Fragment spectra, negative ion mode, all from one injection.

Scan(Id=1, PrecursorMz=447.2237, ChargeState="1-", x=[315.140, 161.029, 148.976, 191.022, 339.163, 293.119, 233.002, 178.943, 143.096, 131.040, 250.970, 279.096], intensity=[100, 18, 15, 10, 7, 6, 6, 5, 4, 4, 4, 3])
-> Best ion formula, uncertain: C21H35O10-. A better scan would help confirm this. Some main peaks are unassigned, so the spectrum may be mixed. Retention 3160 s. CE 35.

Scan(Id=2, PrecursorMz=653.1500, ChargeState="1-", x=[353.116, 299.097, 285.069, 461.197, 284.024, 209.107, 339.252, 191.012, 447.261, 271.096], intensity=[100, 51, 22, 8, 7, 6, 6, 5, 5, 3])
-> Best ion formula, uncertain: C32H28F3N4O4S2-. A better scan would help confirm this. Retention 3261 s. CE 35.
Chance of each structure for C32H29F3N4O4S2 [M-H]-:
- CCCCc1nn(-c2ccccc2C(F)(F)F)c(=O)n1Cc1ccc(-c2ccccc2S(=O)(=O)NC(=O)c2sccc2C)cc1 (19%)
- CCCCc1nn(-c2ccccc2C(F)(F)F)c(=O)n1Cc1ccc(-c2ccccc2S(=O)(=O)NC(=O)c2ccc(C)s2)cc1 (6%)
- not listed (75%)

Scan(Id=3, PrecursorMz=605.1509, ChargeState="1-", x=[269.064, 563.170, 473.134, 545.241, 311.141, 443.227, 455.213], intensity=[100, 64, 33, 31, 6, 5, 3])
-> Best ion formula, uncertain: C28H29O15-. A better scan would help confirm this. Retention 3109 s. CE 35.

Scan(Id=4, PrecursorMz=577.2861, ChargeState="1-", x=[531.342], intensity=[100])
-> Ion formula C27H45O13-; adduct and structure open. A better scan would help confirm this. Some main peaks are unassigned, so the spectrum may be mixed. Retention 3288 s. CE 35.

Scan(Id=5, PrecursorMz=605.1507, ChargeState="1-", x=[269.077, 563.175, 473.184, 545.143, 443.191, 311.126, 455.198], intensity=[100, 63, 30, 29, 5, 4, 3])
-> Best ion formula, uncertain: C28H29O15-. A better scan would help confirm this. Some main peaks are unassigned, so the spectrum may be mixed. Retention 3213 s. CE 35.

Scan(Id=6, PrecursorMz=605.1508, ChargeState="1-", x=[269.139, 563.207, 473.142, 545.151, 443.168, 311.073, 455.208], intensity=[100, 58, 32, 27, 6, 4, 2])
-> Best ion formula, uncertain: C28H29O15-. A better scan would help confirm this. Retention 3245 s. CE 35.

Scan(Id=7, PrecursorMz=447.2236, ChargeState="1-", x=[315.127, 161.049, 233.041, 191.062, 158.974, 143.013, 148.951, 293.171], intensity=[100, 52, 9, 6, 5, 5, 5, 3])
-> Best ion formula, uncertain: C21H35O10-. A better scan would help confirm this. Retention 3130 s. CE 35.

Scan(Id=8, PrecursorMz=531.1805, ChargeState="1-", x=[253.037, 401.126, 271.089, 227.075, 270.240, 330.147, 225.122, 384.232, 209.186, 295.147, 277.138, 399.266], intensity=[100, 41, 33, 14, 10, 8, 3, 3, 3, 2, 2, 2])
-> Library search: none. Formula candidates: C26H31N2O8S- 0.27. Retention 3186 s. CE 35.

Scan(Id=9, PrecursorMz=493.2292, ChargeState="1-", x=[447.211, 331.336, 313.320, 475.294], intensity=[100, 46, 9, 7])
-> Best ion formula, uncertain: C22H37O12-. A better scan would help confirm this. Some main peaks are unassigned, so the spectrum may be mixed. Retention 3168 s. CE 35.

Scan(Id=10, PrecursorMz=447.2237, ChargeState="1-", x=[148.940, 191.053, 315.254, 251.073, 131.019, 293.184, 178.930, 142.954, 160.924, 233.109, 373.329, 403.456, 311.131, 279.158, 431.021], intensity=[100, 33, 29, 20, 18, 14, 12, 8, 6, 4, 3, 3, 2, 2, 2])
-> Best ion formula, uncertain: C21H35O10-. A better scan would help confirm this. Some main peaks are unassigned, so the spectrum may be mixed. Retention 3208 s. CE 35.

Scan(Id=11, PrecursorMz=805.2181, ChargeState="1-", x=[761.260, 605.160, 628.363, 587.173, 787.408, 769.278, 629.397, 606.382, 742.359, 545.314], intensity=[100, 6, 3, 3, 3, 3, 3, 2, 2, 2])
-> Best ion formula, uncertain: C37H41O20-. A better scan would help confirm this. Some main peaks are unassigned, so the spectrum may be mixed. Retention 3293 s. CE 35.

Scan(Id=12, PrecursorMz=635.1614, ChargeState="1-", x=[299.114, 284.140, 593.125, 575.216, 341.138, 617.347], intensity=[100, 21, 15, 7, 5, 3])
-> Best ion formula, uncertain: C29H31O16-. A better scan would help confirm this. Retention 3197 s. CE 35.
Annotated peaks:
- 299.114 C14H19O7-

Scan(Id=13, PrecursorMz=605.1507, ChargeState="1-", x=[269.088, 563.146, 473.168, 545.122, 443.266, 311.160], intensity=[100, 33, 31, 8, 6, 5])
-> Best ion formula, uncertain: C28H29O15-. A better scan would help confirm this. Retention 3140 s. CE 35.
Annotated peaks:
- 269.088 C9H17O9-

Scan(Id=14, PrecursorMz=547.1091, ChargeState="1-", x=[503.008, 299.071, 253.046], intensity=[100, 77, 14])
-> Best ion formula, uncertain: C25H23O14-. A better scan would help confirm this. Some main peaks are unassigned, so the spectrum may be mixed. Retention 3090 s. CE 35.

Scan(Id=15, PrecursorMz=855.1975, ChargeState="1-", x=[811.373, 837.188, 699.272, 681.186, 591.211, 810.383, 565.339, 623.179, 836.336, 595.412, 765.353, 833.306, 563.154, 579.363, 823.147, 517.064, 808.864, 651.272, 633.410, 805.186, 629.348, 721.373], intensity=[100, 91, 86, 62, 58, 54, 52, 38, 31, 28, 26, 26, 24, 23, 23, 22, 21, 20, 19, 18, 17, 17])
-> Best ion formula, uncertain: C40H39O21-. Some main peaks are unassigned, so the spectrum may be mixed. Retention 3115 s. CE 35.

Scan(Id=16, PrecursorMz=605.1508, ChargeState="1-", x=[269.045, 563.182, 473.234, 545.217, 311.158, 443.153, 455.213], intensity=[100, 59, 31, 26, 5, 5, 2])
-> Best ion formula, uncertain: C28H29O15-. Some main peaks are unassigned, so the spectrum may be mixed. Retention 3280 s. CE 35.

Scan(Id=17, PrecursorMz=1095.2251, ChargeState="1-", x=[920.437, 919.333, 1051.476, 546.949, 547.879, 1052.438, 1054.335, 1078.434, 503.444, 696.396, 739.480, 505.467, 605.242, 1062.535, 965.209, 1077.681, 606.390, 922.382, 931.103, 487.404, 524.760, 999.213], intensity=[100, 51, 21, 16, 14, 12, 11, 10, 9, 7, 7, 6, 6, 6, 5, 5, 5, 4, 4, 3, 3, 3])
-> Best ion formula, uncertain: C50H47O28-. Some main peaks are unassigned, so the spectrum may be mixed. Retention 3102 s. CE 35.

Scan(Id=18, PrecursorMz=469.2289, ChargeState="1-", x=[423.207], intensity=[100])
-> Ion formula C20H37O12-; adduct and structure open. This ion alone may not settle the call. Some main peaks are unassigned, so the spectrum may be mixed. Retention 3144 s. CE 35.

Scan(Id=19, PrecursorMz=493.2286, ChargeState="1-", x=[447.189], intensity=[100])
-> Best ion formula, uncertain: C22H37O12-. This ion alone may not settle the call. Retention 3130 s. CE 35.

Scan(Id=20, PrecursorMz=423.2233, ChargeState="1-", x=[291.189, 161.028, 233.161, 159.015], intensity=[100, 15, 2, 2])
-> Ion formula C19H35O10-; adduct and structure open. A better scan would help confirm this. Some main peaks are unassigned, so the spectrum may be mixed. Retention 3147 s. CE 35.

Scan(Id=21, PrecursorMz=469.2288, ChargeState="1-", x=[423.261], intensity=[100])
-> Ion formula C20H37O12-; adduct and structure open. This ion alone may not settle the call. Some main peaks are unassigned, so the spectrum may be mixed. Retention 3147 s. CE 35.

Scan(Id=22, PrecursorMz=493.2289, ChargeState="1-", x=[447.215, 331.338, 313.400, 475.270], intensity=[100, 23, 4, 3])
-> Best ion formula, uncertain: C22H37O12-. A better scan would help confirm this. Some main peaks are unassigned, so the spectrum may be mixed. Retention 3164 s. CE 35.

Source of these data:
Listed for the study as a whole: Petroselinum crispum, blank sample
Instrument: LTQ-FT (Thermo Fisher Scientific)
Run details: cultivar: Paramount; treatment: greenhouse grown; organism: Petroselinum crispum; tissue: shoot
Data set: LC-MS analysis of parsley
Repository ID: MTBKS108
